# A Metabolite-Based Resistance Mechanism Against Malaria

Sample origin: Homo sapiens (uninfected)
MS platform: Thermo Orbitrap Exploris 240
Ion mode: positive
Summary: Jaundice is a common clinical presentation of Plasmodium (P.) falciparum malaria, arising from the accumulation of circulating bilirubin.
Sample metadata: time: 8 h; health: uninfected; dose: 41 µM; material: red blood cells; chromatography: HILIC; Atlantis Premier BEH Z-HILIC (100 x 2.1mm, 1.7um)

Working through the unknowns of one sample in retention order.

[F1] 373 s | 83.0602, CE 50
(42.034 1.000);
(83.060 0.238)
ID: The ion is C4H7N2+. This scan alone may not settle the call.
Peak formulas, by exact mass: m/z 42.034 C2H4N+; m/z 83.060 precursor

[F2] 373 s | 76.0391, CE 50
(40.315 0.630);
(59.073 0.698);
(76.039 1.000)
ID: The ion is C2H6NO2+. This scan alone may not settle the call.

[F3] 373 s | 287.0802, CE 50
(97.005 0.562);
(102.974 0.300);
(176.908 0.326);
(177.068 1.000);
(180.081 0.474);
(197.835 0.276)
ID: C9H21O6P2+; most likely C9H20O6P2 as [M+H]+. No structure assigned. This scan alone may not settle the call.
Structure candidates for C9H20O6P2 [M+H]+, most likely first: 38% CCC1(COP(C)(=O)OC)COP(C)(=O)OC1; 62% not listed
Peak formulas, by exact mass: m/z 97.005 CH6O3P+; m/z 177.068 C7H14O3P+

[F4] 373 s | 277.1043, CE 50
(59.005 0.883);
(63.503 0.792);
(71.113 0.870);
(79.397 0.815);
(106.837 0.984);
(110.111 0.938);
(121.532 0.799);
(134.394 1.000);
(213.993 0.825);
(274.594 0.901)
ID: Tentative composition C10H22KO6+. Another ion of the same compound would help confirm this. Much of the strong signal is not assigned to this ion.

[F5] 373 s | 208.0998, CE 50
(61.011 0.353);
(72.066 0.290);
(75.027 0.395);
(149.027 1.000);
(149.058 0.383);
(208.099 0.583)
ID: The ion is C8H18NO3S+. This scan alone may not settle the call.
Peak formulas, by exact mass: m/z 61.011 C2H5S+; m/z 75.027 C3H7S+; m/z 149.027 C5H9O3S+; m/z 208.099 precursor

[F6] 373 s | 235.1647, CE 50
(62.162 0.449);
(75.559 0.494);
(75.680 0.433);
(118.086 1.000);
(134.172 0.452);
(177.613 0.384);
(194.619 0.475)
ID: The ion is C10H23N2O4+. This scan alone may not settle the call. Much of the strong signal is not assigned to this ion.

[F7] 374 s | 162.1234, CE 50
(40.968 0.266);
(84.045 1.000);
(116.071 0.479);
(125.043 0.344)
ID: Tentative composition C6H16N3O2+.
Peak formulas, by exact mass: m/z 84.045 C4H6NO+; m/z 116.071 C5H10NO2+

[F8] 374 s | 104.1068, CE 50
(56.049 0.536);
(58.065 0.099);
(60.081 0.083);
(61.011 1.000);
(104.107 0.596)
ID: The ion is C5H14NO+. The spectrum may be mixed.

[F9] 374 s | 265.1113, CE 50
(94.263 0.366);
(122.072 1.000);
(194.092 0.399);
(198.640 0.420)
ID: The ion is C12H17N4OS+. This scan alone may not settle the call. Much of the strong signal is not assigned to this ion.

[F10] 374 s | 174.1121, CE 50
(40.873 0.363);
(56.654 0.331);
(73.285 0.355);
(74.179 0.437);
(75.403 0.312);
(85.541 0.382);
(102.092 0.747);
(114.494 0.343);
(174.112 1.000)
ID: The ion is C8H16NO3+. This scan alone may not settle the call. Much of the strong signal is not assigned to this ion.

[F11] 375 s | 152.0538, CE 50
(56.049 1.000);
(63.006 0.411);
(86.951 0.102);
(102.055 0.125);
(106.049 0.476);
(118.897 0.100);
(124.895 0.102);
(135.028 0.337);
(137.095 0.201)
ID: Mass differences fit NH3 to 135.028, CH2O2 to 106.049. Formula: undetermined. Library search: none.

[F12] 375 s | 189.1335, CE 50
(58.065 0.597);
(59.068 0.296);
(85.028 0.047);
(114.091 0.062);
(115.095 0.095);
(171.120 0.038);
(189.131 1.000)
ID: Formula: undetermined. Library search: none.

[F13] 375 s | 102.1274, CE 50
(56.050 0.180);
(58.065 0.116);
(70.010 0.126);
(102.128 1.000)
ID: C6H16N+; most likely C6H15N as [M+H]+. No structure assigned.

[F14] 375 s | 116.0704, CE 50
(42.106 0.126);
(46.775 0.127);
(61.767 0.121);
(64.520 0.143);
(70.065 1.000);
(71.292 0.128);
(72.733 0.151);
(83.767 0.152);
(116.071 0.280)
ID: Likely Proline, O=C(O)C1CCCN1 (C5H9NO2, [M+H]+). This scan alone may not settle the call.
Structure candidates for C5H9NO2 [M+H]+, most likely first: 89% Proline, O=C(O)C1CCCN1; 11% not listed
Peak formulas, by exact mass: m/z 70.065 C4H8N+ pyrrolinium (proline/pyrrolidine immonium); m/z 116.071 precursor

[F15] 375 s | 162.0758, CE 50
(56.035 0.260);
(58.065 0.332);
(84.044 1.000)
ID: C6H12NO4+; most likely C6H11NO4 as [M+H]+. No structure assigned. The spectrum may be mixed.
Structure candidates for C6H11NO4 [M+H]+, most likely first: 15% 3-aminoadipic acid, NC(CCC(=O)O)CC(=O)O; 6% methyl glutamate, COC(=O)C(N)CCC(=O)O; 79% not listed
Peak formulas, by exact mass: m/z 58.065 C3H8N+; m/z 84.044 C4H6NO+
